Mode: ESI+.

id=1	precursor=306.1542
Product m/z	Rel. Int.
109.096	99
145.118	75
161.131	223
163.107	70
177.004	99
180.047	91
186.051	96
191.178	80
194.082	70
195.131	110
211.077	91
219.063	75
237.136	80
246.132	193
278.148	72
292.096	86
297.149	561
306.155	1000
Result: Precursor loses C2H4O2 to 246.132. Retention time: 273 s.

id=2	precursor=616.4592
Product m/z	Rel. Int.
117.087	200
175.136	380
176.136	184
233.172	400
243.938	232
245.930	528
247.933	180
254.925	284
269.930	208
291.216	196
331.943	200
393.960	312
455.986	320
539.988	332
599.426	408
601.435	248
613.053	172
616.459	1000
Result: Best ion formula, uncertain: C30H66NO11+. This scan alone may not settle the call. Much of the strong signal is not assigned to this ion. Retention time: 292 s.

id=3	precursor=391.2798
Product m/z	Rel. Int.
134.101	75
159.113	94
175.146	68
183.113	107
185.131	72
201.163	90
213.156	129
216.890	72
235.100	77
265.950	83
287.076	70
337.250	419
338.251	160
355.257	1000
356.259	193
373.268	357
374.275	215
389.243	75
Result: Precursor loses H2O to 373.268, 2 H2O to 355.257, 3 H2O to 337.250. Tentative formulas, best first: C19H39N2O6+ 0.65. If right, neutral C19H38N2O6, [M+H]+. Under C19H39N2O6+: assigned ions: 373.268 C19H37N2O5+, 355.257 C19H35N2O4+, 337.250 C19H33N2O3+, 201.163 C15H21+, 185.131 C14H17+, 183.113 C9H15N2O2+, 175.146 C8H19N2O2+, 159.113 C7H15N2O2+. Retention time: 293 s.

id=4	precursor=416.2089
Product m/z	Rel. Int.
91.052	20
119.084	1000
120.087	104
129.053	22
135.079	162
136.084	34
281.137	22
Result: Best ion formula, uncertain: C23H30NO6+. This scan alone may not settle the call. Much of the strong signal is not assigned to this ion. Retention time: 304 s.

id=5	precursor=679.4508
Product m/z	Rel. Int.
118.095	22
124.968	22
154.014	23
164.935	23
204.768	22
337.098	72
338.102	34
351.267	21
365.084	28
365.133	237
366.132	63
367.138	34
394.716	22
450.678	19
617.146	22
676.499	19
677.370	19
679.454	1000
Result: Low-mass fragments fit 154.014 C6H4NO4+. Retention time: 308 s.

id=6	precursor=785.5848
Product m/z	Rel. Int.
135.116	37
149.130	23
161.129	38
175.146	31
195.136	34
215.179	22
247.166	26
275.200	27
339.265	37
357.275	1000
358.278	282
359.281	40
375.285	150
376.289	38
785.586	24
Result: Best ion formula, uncertain: C48H79O8+. What was isolated is the M+2 isotope of that ion. Retention time: 311 s.

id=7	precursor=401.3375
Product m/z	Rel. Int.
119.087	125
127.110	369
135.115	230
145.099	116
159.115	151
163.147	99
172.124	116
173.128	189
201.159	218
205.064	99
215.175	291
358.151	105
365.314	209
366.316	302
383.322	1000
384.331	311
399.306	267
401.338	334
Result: Best ion formula, uncertain: C22H45N2O4+. This scan alone may not settle the call. Retention time: 317 s.

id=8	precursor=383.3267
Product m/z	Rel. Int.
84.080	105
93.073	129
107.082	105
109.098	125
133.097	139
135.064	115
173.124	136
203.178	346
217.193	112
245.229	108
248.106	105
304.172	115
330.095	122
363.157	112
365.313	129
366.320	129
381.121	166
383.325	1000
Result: Low-mass fragments fit 84.080 C5H10N+. Often a marker: 84.080 (lysine or pipecolate immonium); isomers are possible. Retention time: 317 s.

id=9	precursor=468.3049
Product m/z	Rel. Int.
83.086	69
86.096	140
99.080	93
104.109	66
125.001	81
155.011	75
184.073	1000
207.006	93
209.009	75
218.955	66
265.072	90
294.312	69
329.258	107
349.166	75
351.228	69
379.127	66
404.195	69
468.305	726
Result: Best ion formula, uncertain: C22H47NO7P+. This scan alone may not settle the call. (p = 0.77). Retention time: 318 s.
Peak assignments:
  83.086: C6H11+
  86.096: C5H12N+
  99.080: C6H11O+
  125.001: C2H6O4P+
  155.011: C3H8O5P+
  184.073: C5H15NO4P+
  207.006: C6H8O6P+
  351.228: C17H36O5P+ (loss of C5H11NO2)
  468.305: C22H47NO7P+ (precursor)

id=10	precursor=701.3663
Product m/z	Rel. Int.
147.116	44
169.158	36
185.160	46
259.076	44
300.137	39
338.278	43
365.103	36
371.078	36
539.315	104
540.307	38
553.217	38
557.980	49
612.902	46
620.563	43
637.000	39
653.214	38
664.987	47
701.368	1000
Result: Best ion formula, uncertain: C33H58NaO14+. This scan alone may not settle the call. Retention time: 322 s.

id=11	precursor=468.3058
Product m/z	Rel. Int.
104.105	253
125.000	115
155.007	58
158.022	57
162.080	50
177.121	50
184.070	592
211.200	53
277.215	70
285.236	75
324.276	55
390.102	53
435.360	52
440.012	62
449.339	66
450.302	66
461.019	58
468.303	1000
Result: No annotation. Retention time: 326 s.

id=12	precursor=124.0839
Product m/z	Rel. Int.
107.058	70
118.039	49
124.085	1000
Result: Best ion formula, uncertain: C4H11N3Na+. This scan alone may not settle the call. (p = 0.63). Retention time: 332 s.
Peak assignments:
  107.058: C4H8N2Na+ (loss of NH3)
  124.085: C4H11N3Na+ (precursor)

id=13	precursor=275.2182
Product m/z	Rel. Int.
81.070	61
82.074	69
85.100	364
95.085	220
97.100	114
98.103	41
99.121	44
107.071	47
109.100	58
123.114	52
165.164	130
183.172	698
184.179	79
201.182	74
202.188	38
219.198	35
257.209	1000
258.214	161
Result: Unknown. Retention time: 334 s.

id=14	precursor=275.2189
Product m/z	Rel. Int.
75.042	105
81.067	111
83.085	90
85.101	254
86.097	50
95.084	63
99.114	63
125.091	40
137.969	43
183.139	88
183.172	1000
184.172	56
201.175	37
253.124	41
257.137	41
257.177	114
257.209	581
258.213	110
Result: Precursor loses H2O to 257.209. Low-mass fragments fit 83.085 C6H11+. Retention time: 335 s.

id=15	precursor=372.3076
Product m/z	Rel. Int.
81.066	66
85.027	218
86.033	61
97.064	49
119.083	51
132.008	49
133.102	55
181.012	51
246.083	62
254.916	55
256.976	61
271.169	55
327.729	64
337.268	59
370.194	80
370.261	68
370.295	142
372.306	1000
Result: Low-mass fragments fit 133.102 C10H13+. Retention time: 336 s.

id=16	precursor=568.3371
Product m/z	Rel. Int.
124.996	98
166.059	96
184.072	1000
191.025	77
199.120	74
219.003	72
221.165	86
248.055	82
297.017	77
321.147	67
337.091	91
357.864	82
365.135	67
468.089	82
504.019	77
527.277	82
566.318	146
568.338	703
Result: Best ion formula, uncertain: C30H51NO7P+. Retention time: 342 s.

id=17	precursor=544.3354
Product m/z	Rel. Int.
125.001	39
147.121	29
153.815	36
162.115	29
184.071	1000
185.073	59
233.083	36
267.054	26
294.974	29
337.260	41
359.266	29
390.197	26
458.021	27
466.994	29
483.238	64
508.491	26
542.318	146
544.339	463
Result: The ion is C28H51NO7P+. This scan alone may not settle the call. Retention time: 342 s.

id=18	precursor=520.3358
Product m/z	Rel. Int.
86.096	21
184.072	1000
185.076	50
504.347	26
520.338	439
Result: Best ion formula, uncertain: C26H51NO7P+. This scan alone may not settle the call. Retention time: 343 s.

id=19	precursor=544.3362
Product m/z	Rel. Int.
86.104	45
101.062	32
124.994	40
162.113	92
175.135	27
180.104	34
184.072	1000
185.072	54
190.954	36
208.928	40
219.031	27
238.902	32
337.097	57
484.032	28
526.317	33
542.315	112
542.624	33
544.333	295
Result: The ion is C28H51NO7P+. This scan alone may not settle the call. (p = 0.92). Retention time: 343 s.
Peak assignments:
  162.113: C7H16NO3+

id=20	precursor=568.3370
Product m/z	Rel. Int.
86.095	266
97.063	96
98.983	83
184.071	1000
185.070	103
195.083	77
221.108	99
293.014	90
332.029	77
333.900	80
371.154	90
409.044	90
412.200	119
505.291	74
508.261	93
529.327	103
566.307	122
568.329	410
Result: Best ion formula, uncertain: C30H51NO7P+. Retention time: 343 s.

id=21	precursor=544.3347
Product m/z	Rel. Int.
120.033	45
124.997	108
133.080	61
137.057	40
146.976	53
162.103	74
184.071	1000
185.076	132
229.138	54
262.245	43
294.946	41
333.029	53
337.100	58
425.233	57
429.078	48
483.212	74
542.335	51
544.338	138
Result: Best ion formula, uncertain: C26H52NNaO7P+. Another ion of the same compound would help confirm this. (p = 0.62). Retention time: 344 s.

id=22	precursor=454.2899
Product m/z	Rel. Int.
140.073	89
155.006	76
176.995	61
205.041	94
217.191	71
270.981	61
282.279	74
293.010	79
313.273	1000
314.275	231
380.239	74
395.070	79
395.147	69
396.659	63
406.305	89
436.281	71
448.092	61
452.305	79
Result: Best ion formula, uncertain: C21H45NO7P+. Likely class: Glycerophospholipids. (p = 0.66). Retention time: 347 s.
Peak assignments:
  176.995: C5H6O5P+
  282.279: C18H36NO+ (loss of C3H9O6P)
  313.273: C19H37O3+ (loss of C2H8NO4P)
  436.281: C21H43NO6P+ (loss of H2O)

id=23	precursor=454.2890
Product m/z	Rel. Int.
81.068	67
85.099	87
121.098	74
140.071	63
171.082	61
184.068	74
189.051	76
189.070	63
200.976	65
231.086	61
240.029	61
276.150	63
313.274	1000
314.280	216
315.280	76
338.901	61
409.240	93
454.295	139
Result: The ion is C21H45NO7P+. This scan alone may not settle the call. (p = 0.94). Retention time: 348 s.
Peak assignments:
  140.071: C7H10NO2+
  189.051: C4H14O6P+
  313.274: C19H37O3+ (loss of C2H8NO4P)
  454.295: C21H45NO7P+ (precursor)

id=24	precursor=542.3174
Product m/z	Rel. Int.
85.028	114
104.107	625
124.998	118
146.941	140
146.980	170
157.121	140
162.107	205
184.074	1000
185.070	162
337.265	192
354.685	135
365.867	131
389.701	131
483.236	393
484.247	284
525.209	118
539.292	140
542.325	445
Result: Best ion formula, uncertain: C26H50NNaO7P+. This scan alone may not settle the call. (p = 0.81). Retention time: 351 s.
Peak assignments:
  85.028: C4H5O2+
  104.107: C5H14NO+
  484.247: C22H40NNaO7P+ (loss of C4H10)
  542.325: C26H50NNaO7P+ (precursor)

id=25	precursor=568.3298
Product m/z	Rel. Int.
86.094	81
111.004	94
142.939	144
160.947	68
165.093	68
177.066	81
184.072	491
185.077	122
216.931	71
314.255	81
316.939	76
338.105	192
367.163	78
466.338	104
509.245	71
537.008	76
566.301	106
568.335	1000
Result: No confident match or formula. Retention time: 352 s.

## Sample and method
Species: Homo sapiens
Mass spectrometer: impact
Study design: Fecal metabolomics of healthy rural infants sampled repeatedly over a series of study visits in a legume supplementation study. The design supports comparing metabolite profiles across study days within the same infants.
Sample: clinical group: healthy; time: day 6; extract: ethanol-water (9:1); material: feces; method: C18 reverse phase, ESI positive, Maxis Impact HD
Dataset: Malawi Legume Study
